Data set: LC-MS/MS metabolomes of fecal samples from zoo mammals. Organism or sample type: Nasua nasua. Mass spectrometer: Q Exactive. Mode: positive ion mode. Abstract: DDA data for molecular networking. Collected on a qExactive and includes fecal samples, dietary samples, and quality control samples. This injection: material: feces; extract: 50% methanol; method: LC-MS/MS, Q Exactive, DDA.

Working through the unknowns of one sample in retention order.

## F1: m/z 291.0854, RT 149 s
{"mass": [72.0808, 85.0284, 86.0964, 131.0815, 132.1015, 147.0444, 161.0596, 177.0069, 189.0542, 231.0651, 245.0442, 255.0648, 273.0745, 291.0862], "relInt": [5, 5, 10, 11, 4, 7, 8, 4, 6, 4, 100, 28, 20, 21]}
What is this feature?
C15H15O6+; most likely C15H14O6 as [M+H]+. No structure assigned. (p = 0.80).
Assigned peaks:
- 85.0284 C4H5O2+
- 147.0444 C9H7O2+
- 161.0596 C10H9O2+
- 189.0542 C11H9O3+
- 231.0651 C13H11O4+ loss of C2H4O2
- 245.0442 C13H9O5+ loss of C2H6O
- 255.0648 C15H11O4+ loss of 2 H2O
- 291.0862 C15H15O6+ precursor

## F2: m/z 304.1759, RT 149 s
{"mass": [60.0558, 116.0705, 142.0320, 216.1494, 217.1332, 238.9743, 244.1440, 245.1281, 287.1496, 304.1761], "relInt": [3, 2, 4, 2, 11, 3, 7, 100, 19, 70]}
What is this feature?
Likely N=C(N)NCCCC1NC(=O)C(Cc2ccccc2)NC1=O or a close isomer (C15H21N5O2, [M+H]+). Class: Carboxylic acids and derivatives. (p = 0.74).
Possible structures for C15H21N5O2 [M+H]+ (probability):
- N=C(N)NCCCC1NC(=O)C(Cc2ccccc2)NC1=O, p=0.74
- other, p=0.26
Assigned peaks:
- 217.1332 C13H17N2O+ loss of C2H5N3O
- 244.1440 C14H18N3O+ loss of CH4N2O
- 245.1281 C14H17N2O2+ loss of CH5N3
- 287.1496 C15H19N4O2+ loss of NH3
- 304.1761 C15H22N5O2+ precursor

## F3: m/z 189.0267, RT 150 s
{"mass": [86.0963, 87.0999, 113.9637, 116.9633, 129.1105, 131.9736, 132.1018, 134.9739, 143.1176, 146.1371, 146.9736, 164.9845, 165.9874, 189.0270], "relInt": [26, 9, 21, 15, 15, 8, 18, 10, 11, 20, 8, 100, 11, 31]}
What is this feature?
Best ion formula, uncertain: C7H6N2NaO3+. This ion alone may not settle the call. Some main peaks are unassigned, so the spectrum may be mixed.

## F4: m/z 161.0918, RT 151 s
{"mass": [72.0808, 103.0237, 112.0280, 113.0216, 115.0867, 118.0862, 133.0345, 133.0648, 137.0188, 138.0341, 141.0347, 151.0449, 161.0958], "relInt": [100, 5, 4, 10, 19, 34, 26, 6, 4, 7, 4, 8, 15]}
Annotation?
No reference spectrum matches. Candidate ion formulas, none certain: C6H13N2O3+, score 0.40. Neutral losses: HNCO to 118.0862, CH2O2 to 115.0867. Low-mass fragments fit 118.0862 C5H12NO2+, 115.0867 C5H11N2O+, 72.0808 C4H10N+.

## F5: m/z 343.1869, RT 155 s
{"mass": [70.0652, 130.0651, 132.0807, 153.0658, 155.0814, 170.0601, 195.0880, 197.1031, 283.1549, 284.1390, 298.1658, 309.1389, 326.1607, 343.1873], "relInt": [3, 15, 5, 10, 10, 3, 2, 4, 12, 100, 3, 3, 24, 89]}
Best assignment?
Tentatively NC(N)=NCCCC1NC(=O)C(Cc2c[nH]c3ccccc23)NC1=O or a related isomer (C17H22N6O2, [M+H]+). Class: Indoles and derivatives. (p = 0.55).
Possible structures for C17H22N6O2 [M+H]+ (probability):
- NC(N)=NCCCC1NC(=O)C(Cc2c[nH]c3ccccc23)NC1=O, p=0.55
- other, p=0.45
Assigned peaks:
- 130.0651 C9H8N+
- 132.0807 C9H10N+
- 153.0658 C7H9N2O2+
- 155.0814 C7H11N2O2+
- 197.1031 C8H13N4O2+
- 283.1549 C16H19N4O+ loss of CH4N2O
- 284.1390 C16H18N3O2+ loss of CH5N3
- 326.1607 C17H20N5O2+ loss of NH3
- 343.1873 C17H23N6O2+ precursor

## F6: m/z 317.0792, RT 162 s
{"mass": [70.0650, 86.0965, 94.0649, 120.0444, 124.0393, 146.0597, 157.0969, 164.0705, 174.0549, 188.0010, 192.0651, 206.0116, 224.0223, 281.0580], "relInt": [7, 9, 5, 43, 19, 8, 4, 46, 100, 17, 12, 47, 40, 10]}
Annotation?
C12H17N2O6S+; most likely C12H16N2O6S as [M+H]+. No structure assigned. (p = 0.78).
Assigned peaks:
- 70.0650 C4H8N+
- 86.0965 C5H12N+
- 94.0649 C6H8N+
- 120.0444 C7H6NO+
- 124.0393 C6H6NO2+
- 146.0597 C9H8NO+
- 164.0705 C9H10NO2+
- 174.0549 C10H8NO2+
- 188.0010 C6H6NO4S+
- 192.0651 C10H10NO3+
- 206.0116 C6H8NO5S+
- 224.0223 C6H10NO6S+ loss of C6H7N
- 281.0580 C12H13N2O4S+ loss of 2 H2O

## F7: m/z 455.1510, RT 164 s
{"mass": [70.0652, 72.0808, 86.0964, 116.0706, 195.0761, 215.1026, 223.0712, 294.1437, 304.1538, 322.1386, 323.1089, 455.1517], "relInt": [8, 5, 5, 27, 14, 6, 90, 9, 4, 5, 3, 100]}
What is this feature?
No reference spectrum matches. Formula: undetermined. Low-mass fragments fit 116.0706 C5H10NO2+, 86.0964 C5H12N+, 72.0808 C4H10N+, 70.0652 C4H8N+.

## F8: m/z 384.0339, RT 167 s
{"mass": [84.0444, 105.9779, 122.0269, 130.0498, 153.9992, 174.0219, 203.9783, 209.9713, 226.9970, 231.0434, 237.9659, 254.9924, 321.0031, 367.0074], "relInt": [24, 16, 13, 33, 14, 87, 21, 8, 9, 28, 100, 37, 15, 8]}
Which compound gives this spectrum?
Best ion formula, uncertain: C11H18N3O6S3+. (p = 0.69).
Possible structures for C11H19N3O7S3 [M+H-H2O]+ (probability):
- NC(CCC(=O)NC(CSSSCC(N)C(=O)O)C(=O)O)C(=O)O (in silico), p=0.09
- NC(CSSSCC(N)C(=O)NC(CCC(=O)O)C(=O)O)C(=O)O (in silico), p=0.08
- other, p=0.83
Assigned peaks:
- 84.0444 C4H6NO+
- 122.0269 C3H8NO2S+
- 130.0498 C5H8NO3+
- 153.9992 C3H8NO2S2+
- 174.0219 C6H8NO3S+
- 203.9783 C6H6NO3S2+
- 226.9970 C5H11N2O2S3+
- 231.0434 C8H11N2O4S+
- 237.9659 C6H8NO3S3+
- 254.9924 C6H11N2O3S3+
- 321.0031 C10H13N2O4S3+ loss of CH5NO2
- 367.0074 C11H15N2O6S3+ loss of NH3

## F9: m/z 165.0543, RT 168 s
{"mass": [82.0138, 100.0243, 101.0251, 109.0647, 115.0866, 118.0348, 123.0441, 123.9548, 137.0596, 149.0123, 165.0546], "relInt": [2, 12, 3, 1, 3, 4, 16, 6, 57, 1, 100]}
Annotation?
Ion formula C9H9O3+; adduct and structure open. A better scan would help confirm this. (p = 0.96).
Assigned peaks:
- 123.0441 C7H7O2+ loss of C2H2O
- 137.0596 C8H9O2+ loss of CO
- 165.0546 C9H9O3+ precursor

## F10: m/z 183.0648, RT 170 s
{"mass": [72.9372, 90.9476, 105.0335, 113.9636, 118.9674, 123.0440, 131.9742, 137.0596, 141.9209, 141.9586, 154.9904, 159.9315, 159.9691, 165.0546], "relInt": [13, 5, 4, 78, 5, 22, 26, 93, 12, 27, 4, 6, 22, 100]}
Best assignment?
C9H11O4+; most likely C9H10O4 as [M+H]+. No structure assigned. A better scan would help confirm this. (p = 0.90).
Possible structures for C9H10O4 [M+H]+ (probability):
- 3,5-Dihydroxyphenylpropionoic acid, O=C(O)CCc1cc(O)cc(O)c1, p=0.26
- Dictyofuran A, Cc1cc2c(o1)CC(O)C(O)C2=O, p=0.04
- other, p=0.70
Assigned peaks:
- 123.0440 C7H7O2+ loss of C2H4O2
- 137.0596 C8H9O2+ loss of CH2O2
- 165.0546 C9H9O3+ loss of H2O

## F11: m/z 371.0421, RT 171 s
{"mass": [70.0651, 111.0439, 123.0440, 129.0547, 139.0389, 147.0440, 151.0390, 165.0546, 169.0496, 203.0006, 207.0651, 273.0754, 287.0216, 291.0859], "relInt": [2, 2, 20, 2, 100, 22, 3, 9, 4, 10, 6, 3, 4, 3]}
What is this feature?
C15H15O9S+; most likely C15H14O9S as [M+H]+. No structure assigned. Class: Flavonoids. (p = 0.99).
Possible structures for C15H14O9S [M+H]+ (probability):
- Catechin 3'-sulfate, O=S(=O)(O)Oc1cc(C2Oc3cc(O)cc(O)c3CC2O)ccc1O, p=0.06
- Catechin 4'-sulfate, O=S(=O)(O)Oc1ccc(C2Oc3cc(O)cc(O)c3CC2O)cc1O, p=0.04
- other, p=0.90
Assigned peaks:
- 123.0440 C7H7O2+
- 139.0389 C7H7O3+
- 147.0440 C9H7O2+
- 165.0546 C9H9O3+
- 203.0006 C7H7O5S+
- 207.0651 C11H11O4+
- 287.0216 C11H11O7S+ loss of C4H4O2

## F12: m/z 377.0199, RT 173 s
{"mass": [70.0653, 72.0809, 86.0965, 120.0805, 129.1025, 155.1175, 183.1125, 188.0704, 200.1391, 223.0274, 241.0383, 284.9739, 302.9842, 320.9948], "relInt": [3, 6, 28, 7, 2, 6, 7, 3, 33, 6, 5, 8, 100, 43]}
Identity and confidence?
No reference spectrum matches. Formula: undetermined. Low-mass fragments fit 155.1175 C8H15N2O+, 120.0805 C8H10N+, 86.0965 C5H12N+, 72.0809 C4H10N+.

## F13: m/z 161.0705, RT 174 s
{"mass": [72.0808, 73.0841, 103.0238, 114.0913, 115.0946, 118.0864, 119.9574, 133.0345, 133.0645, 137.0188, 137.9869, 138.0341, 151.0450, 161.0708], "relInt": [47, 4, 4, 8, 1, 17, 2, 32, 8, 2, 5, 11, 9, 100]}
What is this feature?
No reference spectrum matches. Formula: undetermined.

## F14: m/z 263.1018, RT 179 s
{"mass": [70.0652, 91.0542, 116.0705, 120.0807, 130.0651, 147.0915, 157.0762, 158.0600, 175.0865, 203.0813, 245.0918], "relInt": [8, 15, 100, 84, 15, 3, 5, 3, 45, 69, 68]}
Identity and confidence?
Tentatively O=C(O)CC1NC(=O)C(Cc2ccccc2)NC1=O or a related isomer (C13H14N2O4, [M+H]+). Class: Carboxylic acids and derivatives. (p = 0.67).
Possible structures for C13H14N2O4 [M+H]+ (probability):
- O=C(O)CC1NC(=O)C(Cc2ccccc2)NC1=O, p=0.67
- 6-amino-3-benzyl-1,4-oxazocane-2,5,8-trione, NC1CC(=O)OC(=O)C(Cc2ccccc2)NC1=O, p=0.06
- other, p=0.27
Assigned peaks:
- 70.0652 C4H8N+
- 91.0542 C7H7+
- 116.0705 C5H10NO2+
- 120.0807 C8H10N+
- 130.0651 C9H8N+
- 157.0762 C10H9N2+
- 175.0865 C10H11N2O+ loss of C3H4O3
- 203.0813 C11H11N2O2+ loss of C2H4O2
- 245.0918 C13H13N2O3+ loss of H2O

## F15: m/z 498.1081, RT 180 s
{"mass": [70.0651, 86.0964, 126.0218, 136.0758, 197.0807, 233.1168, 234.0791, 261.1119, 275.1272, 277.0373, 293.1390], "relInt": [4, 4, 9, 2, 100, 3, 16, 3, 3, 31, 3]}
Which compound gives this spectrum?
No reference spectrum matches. Candidate ion formulas, none certain: C18H28NO11S2+, score 0.26.

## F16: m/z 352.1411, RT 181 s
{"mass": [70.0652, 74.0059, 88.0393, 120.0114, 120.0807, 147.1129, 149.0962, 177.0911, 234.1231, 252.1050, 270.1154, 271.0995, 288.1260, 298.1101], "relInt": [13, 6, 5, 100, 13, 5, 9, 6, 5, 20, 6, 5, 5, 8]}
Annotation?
C14H26NO7S+; most likely C14H25NO7S as [M+H]+. No structure assigned. (p = 0.83).
Assigned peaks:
- 70.0652 C4H8N+
- 74.0059 C2H4NS+
- 88.0393 C3H6NO2+
- 120.0114 C3H6NO2S+
- 120.0807 C8H10N+
- 149.0962 C10H13O+
- 177.0911 C11H13O2+
- 252.1050 C13H18NO2S+
- 270.1154 C13H20NO3S+ loss of CH6O4
- 271.0995 C13H19O4S+ loss of CH7NO3
- 288.1260 C13H22NO4S+ loss of CH2O2 + H2O
- 298.1101 C14H20NO4S+ loss of 3 H2O

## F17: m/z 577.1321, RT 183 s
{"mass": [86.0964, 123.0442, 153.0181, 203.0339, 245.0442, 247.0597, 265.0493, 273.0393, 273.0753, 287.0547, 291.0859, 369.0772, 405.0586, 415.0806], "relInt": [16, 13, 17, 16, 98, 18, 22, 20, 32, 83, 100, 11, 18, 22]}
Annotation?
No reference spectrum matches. Formula: undetermined. Neutral losses: C6H10O5 to 415.0806. Low-mass fragments fit 123.0442 C7H7O2+, 86.0964 C5H12N+.

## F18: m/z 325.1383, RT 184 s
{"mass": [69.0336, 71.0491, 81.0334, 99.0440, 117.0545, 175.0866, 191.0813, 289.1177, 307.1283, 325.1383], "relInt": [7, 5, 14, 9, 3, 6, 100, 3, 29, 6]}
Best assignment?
[M+H]+ of C15H20N2O6, probably Quinoxalinedione + 2Methyl +, Cc1cc2[nH]c(=O)c(=O)n(CC(O)C(O)C(O)CO)c2cc1C. Class: Diazanaphthalenes. (p = 0.84).
Possible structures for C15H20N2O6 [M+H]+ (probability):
- Quinoxalinedione + 2Methyl +, Cc1cc2[nH]c(=O)c(=O)n(CC(O)C(O)C(O)CO)c2cc1C, p=0.84
- other, p=0.16
Assigned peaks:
- 69.0336 C4H5O+
- 71.0491 C4H7O+
- 81.0334 C5H5O+
- 99.0440 C5H7O2+
- 175.0866 C10H11N2O+
- 191.0813 C10H11N2O2+ (piece *n1c(=O)c(=O)[nH]c2cc(C)c(C)cc21)
- 307.1283 C15H19N2O5+ loss of H2O
- 325.1383 C15H21N2O6+ precursor

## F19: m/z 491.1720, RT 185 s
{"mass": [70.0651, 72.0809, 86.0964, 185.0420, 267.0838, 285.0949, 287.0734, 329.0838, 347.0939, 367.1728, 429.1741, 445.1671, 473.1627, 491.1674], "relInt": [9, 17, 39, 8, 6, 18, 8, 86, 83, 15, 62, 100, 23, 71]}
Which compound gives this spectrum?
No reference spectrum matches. Formula: undetermined. Neutral losses: H2O to 473.1627, CH2O2 to 445.1671. Low-mass fragments fit 86.0964 C5H12N+, 72.0809 C4H10N+, 70.0651 C4H8N+.

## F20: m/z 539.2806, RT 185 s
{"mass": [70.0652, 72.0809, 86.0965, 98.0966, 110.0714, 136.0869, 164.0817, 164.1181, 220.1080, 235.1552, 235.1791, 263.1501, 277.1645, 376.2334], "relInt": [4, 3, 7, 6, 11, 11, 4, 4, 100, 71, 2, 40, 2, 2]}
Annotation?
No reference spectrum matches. Candidate ion formulas, none certain: C24H39N6O8+, score 0.23. Low-mass fragments fit 136.0869 C7H10N3+, 110.0714 C5H8N3+, 98.0966 C6H12N+, 86.0965 C5H12N+.

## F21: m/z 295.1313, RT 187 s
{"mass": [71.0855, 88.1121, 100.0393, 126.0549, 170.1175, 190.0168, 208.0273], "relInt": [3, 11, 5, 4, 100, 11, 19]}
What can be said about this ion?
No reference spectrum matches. Candidate ion formulas, none certain: C11H23N2O5S+, score 0.64. The first would be C11H22N2O5S as [M+H]+. Assuming C11H23N2O5S+: main product ions: 208.0273 C6H10NO5S+, 170.1175 C9H16NO2+, 126.0549 C6H8NO2+, 100.0393 C4H6NO2+, 88.1121 C5H14N+.

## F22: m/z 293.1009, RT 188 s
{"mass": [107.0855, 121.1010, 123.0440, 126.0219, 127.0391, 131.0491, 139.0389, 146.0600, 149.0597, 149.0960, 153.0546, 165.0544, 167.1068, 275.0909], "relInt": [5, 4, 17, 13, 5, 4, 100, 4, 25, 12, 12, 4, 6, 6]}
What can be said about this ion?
Tentatively Oc1cc(O)c(CC(O)Cc2ccc(O)c(O)c2)c(O)c1 (C15H16O6, [M+H]+). (p = 0.65).
Possible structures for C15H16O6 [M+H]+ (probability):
- Oc1cc(O)c(CC(O)Cc2ccc(O)c(O)c2)c(O)c1, p=0.65
- Oc1cc(O)c(CCC(O)c2cccc(O)c2O)c(O)c1, p=0.05
- Oc1cc(O)cc(CC(O)Cc2c(O)cc(O)cc2O)c1, p=0.04
- other, p=0.26
Assigned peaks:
- 107.0855 C8H11+
- 121.1010 C9H13+
- 123.0440 C7H7O2+
- 127.0391 C6H7O3+
- 131.0491 C9H7O+
- 139.0389 C7H7O3+
- 149.0597 C9H9O2+
- 149.0960 C10H13O+
- 153.0546 C8H9O3+
- 275.0909 C15H15O5+ loss of H2O

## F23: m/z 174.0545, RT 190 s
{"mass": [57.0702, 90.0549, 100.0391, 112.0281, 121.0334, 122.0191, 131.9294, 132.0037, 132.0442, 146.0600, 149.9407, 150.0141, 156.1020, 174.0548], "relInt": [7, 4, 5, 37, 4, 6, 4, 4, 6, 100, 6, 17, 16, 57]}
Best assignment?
Best ion formula, uncertain: C10H8NO2+. (p = 0.88).
Assigned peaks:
- 132.0442 C8H6NO+ loss of C2H2O
- 146.0600 C9H8NO+ loss of CO
- 174.0548 C10H8NO2+ precursor

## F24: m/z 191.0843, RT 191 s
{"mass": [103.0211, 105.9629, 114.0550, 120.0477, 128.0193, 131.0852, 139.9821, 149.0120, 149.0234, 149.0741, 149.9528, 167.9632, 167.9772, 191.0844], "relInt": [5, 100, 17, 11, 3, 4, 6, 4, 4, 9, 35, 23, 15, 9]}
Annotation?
Best ion formula, uncertain: C7H15N2O2S+. This spectrum alone may not be enough to confirm it. Some main peaks are unassigned, so the spectrum may be mixed.

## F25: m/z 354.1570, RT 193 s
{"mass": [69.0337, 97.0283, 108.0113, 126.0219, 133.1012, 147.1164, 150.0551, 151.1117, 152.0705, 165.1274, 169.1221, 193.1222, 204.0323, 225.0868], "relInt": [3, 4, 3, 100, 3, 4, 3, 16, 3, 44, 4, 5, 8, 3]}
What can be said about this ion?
Best ion formula, uncertain: C14H28NO7S+. A better scan would help confirm this. (p = 0.74).
Assigned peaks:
- 97.0283 C5H5O2+
- 126.0219 C2H8NO3S+
- 147.1164 C11H15+
- 151.1117 C10H15O+
- 165.1274 C11H17O+
- 169.1221 C10H17O2+
- 193.1222 C12H17O2+

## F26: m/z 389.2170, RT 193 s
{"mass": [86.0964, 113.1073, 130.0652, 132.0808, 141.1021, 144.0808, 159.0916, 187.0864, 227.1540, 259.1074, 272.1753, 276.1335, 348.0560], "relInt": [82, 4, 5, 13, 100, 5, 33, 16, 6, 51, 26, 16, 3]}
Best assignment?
Tentatively CCC(C)C(NC(=O)C(N)Cc1c[nH]c2ccccc12)C(=O)NC(C)C(=O)O or a related isomer (C20H28N4O4, [M+H]+). (p = 0.52).
Assigned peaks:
- 86.0964 C5H12N+
- 113.1073 C6H13N2+
- 130.0652 C9H8N+
- 132.0808 C9H10N+
- 141.1021 C7H13N2O+
- 144.0808 C10H10N+
- 159.0916 C10H11N2+
- 187.0864 C11H11N2O+
- 227.1540 C15H19N2+
- 259.1074 C14H15N2O3+
- 272.1753 C16H22N3O+
- 276.1335 C14H18N3O3+

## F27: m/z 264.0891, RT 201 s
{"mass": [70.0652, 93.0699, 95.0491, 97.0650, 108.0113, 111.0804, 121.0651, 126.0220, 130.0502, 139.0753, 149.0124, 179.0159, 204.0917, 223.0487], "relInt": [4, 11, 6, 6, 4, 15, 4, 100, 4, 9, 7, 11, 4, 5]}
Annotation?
Tentatively the lipid FA 8:2;O amide of taurine (C10H17NO5S, [M+H]+). (p = 0.55).
Assigned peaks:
- 70.0652 C4H8N+
- 93.0699 C7H9+
- 95.0491 C6H7O+
- 97.0650 C6H9O+
- 111.0804 C7H11O+
- 121.0651 C8H9O+
- 126.0220 C2H8NO3S+
- 130.0502 C5H8NO3+
- 139.0753 C8H11O2+
- 179.0159 C9H7O2S+ loss of CH11NO3

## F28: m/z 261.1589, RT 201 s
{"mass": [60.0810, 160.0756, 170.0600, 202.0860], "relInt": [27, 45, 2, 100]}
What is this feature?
[M]+ of C15H21N2O2, probably COC(=O)C(Cc1c[nH]c2ccccc12)[N+](C)(C)C. Class: Carboxylic acids and derivatives. (p = 0.72).
Possible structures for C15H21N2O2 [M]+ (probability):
- COC(=O)C(Cc1c[nH]c2ccccc12)[N+](C)(C)C, p=0.72
- other, p=0.28
Assigned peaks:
- 60.0810 C3H10N+ protonated trimethylamine
- 160.0756 C10H10NO+
- 202.0860 C12H12NO2+ (piece *C(Cc1c[nH]c2ccccc12)C(=O)OC)

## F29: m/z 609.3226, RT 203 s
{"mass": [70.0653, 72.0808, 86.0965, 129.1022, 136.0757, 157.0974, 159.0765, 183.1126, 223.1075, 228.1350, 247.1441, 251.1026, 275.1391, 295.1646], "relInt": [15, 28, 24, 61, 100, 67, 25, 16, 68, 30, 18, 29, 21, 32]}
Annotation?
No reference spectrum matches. Formula: undetermined. Low-mass fragments fit 159.0765 C6H11N2O3+, 157.0974 C7H13N2O2+, 136.0757 C8H10NO+, 129.1022 C6H13N2O+, 86.0965 C5H12N+, 72.0808 C4H10N+, 70.0653 C4H8N+.
